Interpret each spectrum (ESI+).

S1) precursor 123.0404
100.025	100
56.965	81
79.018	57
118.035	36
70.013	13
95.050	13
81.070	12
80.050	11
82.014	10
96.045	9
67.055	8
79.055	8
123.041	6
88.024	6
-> Reads as magnesium adduct ion (MgC4H7N2O+). A better scan would help confirm this. (p = 0.90). Observed at 5.7 min.

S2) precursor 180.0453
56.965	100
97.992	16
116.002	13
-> Reads as calcium adduct ion (CaC6H10N3O+). (p = 0.90). Observed at 5.7 min.

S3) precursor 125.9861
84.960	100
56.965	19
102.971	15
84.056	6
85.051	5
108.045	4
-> Reads as calcium adduct ion (CaC3H4NO2+). (p = 0.65). Observed at 5.7 min.

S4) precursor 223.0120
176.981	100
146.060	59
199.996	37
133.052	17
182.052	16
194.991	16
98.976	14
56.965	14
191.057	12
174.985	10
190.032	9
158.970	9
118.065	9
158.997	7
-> No confident match or formula. Observed at 5.7 min.

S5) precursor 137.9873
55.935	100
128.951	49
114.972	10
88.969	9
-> Likely inorganic or metal-containing ion. (p = 0.80). Observed at 5.7 min.

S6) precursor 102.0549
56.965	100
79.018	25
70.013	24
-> Ion formula probably C4H8NO2+. Much of the strong signal is not assigned to this ion. Observed at 5.7 min.

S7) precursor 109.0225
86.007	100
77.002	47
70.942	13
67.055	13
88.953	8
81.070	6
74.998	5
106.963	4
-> Unknown. Observed at 5.7 min.

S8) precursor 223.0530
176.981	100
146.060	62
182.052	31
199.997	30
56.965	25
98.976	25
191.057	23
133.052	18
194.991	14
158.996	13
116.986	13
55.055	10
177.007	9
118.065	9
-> Ion formula probably C10H11N2O2S+. A better scan would help confirm this. Much of the strong signal is not assigned to this ion. Observed at 5.7 min.

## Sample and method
Organism: Arabidopsis thaliana
Acquired on: Q Exactive
Treatment: wounding
Genotype: wild type (Col)
Material: leaves
Time: 6 h after wounding
Method: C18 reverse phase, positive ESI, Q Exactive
Extract: methanol-water (1:1)
Setting: far-red enriched light
Title: Athaliana WT mutant 0-6h positive mode
